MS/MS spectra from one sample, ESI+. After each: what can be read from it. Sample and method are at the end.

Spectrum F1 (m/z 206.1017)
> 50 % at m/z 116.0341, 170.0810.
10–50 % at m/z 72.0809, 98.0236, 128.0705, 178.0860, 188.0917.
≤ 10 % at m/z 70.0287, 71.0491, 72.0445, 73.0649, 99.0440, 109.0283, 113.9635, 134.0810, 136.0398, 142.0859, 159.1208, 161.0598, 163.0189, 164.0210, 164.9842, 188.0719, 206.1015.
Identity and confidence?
C8H16NO5+; most likely C8H15NO5 as [M+H]+. No structure assigned. Likely class: Carboxylic acids and derivatives. A better scan would help confirm this. Retention 2.1 min.
Peak assignments: 72.0445 C3H6NO+; 72.0809 C4H10N+; 73.0649 C4H9O+; 98.0236 C4H4NO2+; 116.0341 C4H6NO3+; 128.0705 C6H10NO2+; 134.0810 C5H12NO3+; 142.0859 C7H12NO2+; 170.0810 C8H12NO3+; 188.0917 C8H14NO4+; 206.1015 C8H16NO5+ (precursor)

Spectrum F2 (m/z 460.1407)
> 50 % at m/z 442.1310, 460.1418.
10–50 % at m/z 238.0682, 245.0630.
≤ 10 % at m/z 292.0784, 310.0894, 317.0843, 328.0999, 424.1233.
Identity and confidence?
Mass differences fit H2O to 442.1310. Tentative formulas, best first: C17H27NNaO12+ (94% of fragment height); C23H26NO7S+ (94% of fragment height). Top candidate: [M+Na]+ of C17H27NO12. Assuming C17H27NNaO12+: main product ions: 442.1310 C17H25NNaO11+, 328.0999 C12H19NNaO8+, 317.0843 C11H18NaO9+, 310.0894 C12H17NNaO7+, 245.0630 C8H14NaO7+, 238.0682 C9H13NNaO5+. Retention 2.1 min.

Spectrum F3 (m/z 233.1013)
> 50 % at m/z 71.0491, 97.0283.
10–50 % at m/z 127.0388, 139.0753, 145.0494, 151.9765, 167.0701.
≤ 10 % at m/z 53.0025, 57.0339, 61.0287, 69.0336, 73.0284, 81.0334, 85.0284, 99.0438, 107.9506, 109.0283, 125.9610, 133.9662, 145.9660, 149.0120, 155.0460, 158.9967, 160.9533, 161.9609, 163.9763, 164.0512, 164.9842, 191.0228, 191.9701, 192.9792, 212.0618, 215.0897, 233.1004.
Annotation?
C10H17O6+; most likely C10H18O7 as [M+H-H2O]+. No structure assigned. A better scan would help confirm this. Retention 2.2 min.
Candidates for C10H18O7 [M+H-H2O]+, with the chance of each: CC(C)C(=O)OC1C(CO)OC(O)C(O)C1O, p=0.06; CCCC(=O)OC(C(O)C=O)C(O)C(O)CO, p=0.04; CC(C)C(=O)OCC(O)C(O)C(O)C(O)C=O, p=0.03; CC(C)C(=O)OC1C(O)C(O)OC(CO)C1O (in silico), p=0.03; none of these, p=0.84
Peak assignments: 61.0287 C2H5O2+; 69.0336 C4H5O+; 71.0491 C4H7O+; 73.0284 C3H5O2+; 97.0283 C5H5O2+; 99.0438 C5H7O2+; 109.0283 C6H5O2+; 127.0388 C6H7O3+; 139.0753 C8H11O2+; 145.0494 C6H9O4+; 167.0701 C9H11O3+; 233.1004 C10H17O6+ (precursor)

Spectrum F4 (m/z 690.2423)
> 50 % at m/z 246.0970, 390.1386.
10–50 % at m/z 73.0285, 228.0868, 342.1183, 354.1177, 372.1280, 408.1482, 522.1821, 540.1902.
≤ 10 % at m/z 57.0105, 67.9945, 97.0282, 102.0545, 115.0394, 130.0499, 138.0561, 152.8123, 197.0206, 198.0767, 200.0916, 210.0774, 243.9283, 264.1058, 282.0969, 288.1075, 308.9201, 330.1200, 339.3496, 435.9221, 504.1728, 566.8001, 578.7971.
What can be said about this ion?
Ion formula probably C26H44NO20+. Retention 2.3 min.
Peak assignments: 73.0285 C3H5O2+; 97.0282 C5H5O2+; 130.0499 C5H8NO3+; 198.0767 C9H12NO4+; 200.0916 C9H14NO4+; 228.0868 C10H14NO5+; 246.0970 C10H16NO6+; 282.0969 C13H16NO6+; 342.1183 C15H20NO8+; 354.1177 C16H20NO8+; 372.1280 C16H22NO9+; 390.1386 C16H24NO10+; 522.1821 C21H32NO14+

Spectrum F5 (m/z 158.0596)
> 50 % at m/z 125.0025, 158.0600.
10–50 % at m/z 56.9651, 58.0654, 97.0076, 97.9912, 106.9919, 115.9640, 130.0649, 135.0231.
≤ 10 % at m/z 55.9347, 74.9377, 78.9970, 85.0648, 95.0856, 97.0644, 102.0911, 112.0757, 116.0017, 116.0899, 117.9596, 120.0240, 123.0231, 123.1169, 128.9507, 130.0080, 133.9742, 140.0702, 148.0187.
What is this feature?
Ion formula probably C10H8NO+. Possibly formed in the source. Retention 2.3 min.

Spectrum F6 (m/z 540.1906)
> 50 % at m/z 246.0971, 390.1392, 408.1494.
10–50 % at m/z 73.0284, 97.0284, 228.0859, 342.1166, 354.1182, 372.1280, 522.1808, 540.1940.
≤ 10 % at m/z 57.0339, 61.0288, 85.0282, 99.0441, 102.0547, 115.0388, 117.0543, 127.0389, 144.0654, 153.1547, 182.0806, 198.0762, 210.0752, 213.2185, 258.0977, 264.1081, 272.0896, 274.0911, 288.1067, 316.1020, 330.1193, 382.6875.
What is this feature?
Ion formula probably C21H34NO15+. Retention 2.3 min.
Peak assignments: 73.0284 C3H5O2+; 97.0284 C5H5O2+; 99.0441 C5H7O2+; 102.0547 C4H8NO2+; 117.0543 C5H9O3+; 198.0762 C9H12NO4+; 210.0752 C10H12NO4+; 228.0859 C10H14NO5+; 246.0971 C10H16NO6+; 288.1067 C12H18NO7+; 372.1280 C16H22NO9+; 390.1392 C16H24NO10+; 408.1494 C16H26NO11+; 522.1808 C21H32NO14+; 540.1940 C21H34NO15+ (precursor)

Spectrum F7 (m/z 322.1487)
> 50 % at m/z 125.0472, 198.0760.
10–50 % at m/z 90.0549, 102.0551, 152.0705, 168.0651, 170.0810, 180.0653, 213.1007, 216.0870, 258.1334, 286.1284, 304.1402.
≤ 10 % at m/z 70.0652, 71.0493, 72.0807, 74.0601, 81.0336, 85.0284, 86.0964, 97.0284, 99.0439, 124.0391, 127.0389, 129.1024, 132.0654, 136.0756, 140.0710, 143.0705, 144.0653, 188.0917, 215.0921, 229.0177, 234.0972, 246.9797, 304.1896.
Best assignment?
Ion formula probably C13H24NO8+. Retention 2.5 min.
Peak assignments: 72.0807 C4H10N+; 74.0601 C3H8NO+; 85.0284 C4H5O2+; 86.0964 C5H12N+; 90.0549 C3H8NO2+; 97.0284 C5H5O2+; 102.0551 C4H8NO2+; 125.0472 C6H7NO2+•; 136.0756 C8H10NO+; 144.0653 C6H10NO3+; 152.0705 C8H10NO2+; 168.0651 C8H10NO3+; 170.0810 C8H12NO3+; 188.0917 C8H14NO4+; 216.0870 C9H14NO5+; 234.0972 C9H16NO6+; 258.1334 C12H20NO5+; 286.1284 C13H20NO6+

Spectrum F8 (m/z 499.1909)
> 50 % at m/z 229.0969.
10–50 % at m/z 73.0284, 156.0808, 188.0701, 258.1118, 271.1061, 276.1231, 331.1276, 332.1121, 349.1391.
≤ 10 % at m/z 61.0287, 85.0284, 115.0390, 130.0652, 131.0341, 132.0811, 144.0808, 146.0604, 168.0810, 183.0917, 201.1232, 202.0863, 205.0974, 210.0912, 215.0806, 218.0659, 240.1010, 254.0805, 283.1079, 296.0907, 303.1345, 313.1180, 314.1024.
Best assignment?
By mass alone: 168.0810 C12H10N+, 156.0808 C11H10N+, 144.0808 C10H10N+, 130.0652 C9H8N+, 85.0284 C4H5O2+, 73.0284 C3H5O2+. Retention 2.6 min.

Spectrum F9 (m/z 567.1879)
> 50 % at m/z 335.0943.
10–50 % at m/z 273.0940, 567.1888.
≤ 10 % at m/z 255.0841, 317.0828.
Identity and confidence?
Ion formula probably C21H36NaO16+. Retention 2.6 min.
Peak assignments: 255.0841 C10H16NaO6+; 273.0940 C10H18NaO7+; 335.0943 C11H20NaO10+; 567.1888 C21H36NaO16+ (precursor)

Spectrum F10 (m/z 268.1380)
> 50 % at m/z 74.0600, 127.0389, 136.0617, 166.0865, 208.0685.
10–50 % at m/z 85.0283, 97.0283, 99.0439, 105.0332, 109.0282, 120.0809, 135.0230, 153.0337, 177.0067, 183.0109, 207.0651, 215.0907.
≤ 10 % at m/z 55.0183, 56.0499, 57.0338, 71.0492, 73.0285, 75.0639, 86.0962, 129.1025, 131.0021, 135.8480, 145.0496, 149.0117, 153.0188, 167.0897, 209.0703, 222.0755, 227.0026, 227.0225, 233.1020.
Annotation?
Ion formula probably C10H22NO7+. Retention 2.7 min.
Peak assignments: 55.0183 C3H3O+; 56.0499 C3H6N+; 57.0338 C3H5O+; 71.0492 C4H7O+; 73.0285 C3H5O2+; 74.0600 C3H8NO+; 85.0283 C4H5O2+; 86.0962 C5H12N+; 97.0283 C5H5O2+; 99.0439 C5H7O2+; 105.0332 C7H5O+; 109.0282 C6H5O2+; 120.0809 C8H10N+; 127.0389 C6H7O3+; 145.0496 C6H9O4+; 166.0865 C9H12NO2+; 215.0907 C10H15O5+; 233.1020 C10H17O6+

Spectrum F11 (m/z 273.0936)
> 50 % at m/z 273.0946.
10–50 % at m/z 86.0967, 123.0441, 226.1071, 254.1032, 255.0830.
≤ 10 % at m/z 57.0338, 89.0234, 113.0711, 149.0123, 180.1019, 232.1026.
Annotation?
Mass differences fit H2O to 255.0830. By mass alone: 123.0441 C7H7O2+, 89.0234 C3H5O3+, 57.0338 C3H5O+. Retention 2.8 min.

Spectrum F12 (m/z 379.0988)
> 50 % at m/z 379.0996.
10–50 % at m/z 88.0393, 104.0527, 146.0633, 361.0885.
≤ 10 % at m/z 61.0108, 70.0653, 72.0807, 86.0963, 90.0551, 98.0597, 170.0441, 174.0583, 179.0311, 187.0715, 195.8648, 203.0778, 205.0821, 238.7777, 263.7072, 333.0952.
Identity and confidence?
Mass differences fit H2O to 361.0885, CH2O2 to 333.0952. By mass alone: 98.0597 C5H8NO+, 90.0551 C3H8NO2+, 88.0393 C3H6NO2+, 86.0963 C5H12N+, 72.0807 C4H10N+, 70.0653 C4H8N+. Retention 2.8 min.

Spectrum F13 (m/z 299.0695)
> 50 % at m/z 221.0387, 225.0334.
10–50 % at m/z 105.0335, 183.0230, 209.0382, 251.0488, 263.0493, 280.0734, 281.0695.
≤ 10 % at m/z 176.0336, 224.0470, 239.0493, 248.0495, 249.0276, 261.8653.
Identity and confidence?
Mass differences fit 2 H2O to 263.0493. Tentative formulas, best first: C20H11O3+ (68% of fragment height). Retention 3.0 min.

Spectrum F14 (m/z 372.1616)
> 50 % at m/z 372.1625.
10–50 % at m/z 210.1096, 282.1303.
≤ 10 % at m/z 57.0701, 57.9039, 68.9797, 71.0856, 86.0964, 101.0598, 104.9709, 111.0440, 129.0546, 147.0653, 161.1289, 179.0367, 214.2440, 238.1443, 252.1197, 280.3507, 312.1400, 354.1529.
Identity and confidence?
Mass differences fit H2O to 354.1529, C6H10O5 to 210.1096. Tentative formulas, best first: C15H27NNaO8+ (80% of fragment height). Top candidate: [M+Na]+ of C15H27NO8. Assuming C15H27NNaO8+: assigned ions: 354.1529 C15H25NNaO7+, 282.1303 C12H21NNaO5+, 252.1197 C11H19NNaO4+, 238.1443 C13H20NO3+, 210.1096 C9H17NNaO3+, 147.0653 C6H11O4+, 129.0546 C6H9O3+, 111.0440 C6H7O2+, 101.0598 C5H9O2+, 86.0964 C5H12N+, 71.0856 C5H11+, 57.0701 C4H9+. Retention 3.2 min.

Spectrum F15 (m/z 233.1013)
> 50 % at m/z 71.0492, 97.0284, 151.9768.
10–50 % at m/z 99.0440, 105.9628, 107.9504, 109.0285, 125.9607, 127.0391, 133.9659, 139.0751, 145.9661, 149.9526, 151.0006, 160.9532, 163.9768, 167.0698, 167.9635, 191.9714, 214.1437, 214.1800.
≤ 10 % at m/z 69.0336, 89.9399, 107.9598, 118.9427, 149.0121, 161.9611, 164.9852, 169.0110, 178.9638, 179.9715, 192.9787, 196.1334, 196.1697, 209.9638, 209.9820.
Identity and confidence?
Ion formula probably C10H17O6+. Retention 3.2 min.

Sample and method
Organism or sample type: Varecia variegata
MS platform: Q Exactive
Preparation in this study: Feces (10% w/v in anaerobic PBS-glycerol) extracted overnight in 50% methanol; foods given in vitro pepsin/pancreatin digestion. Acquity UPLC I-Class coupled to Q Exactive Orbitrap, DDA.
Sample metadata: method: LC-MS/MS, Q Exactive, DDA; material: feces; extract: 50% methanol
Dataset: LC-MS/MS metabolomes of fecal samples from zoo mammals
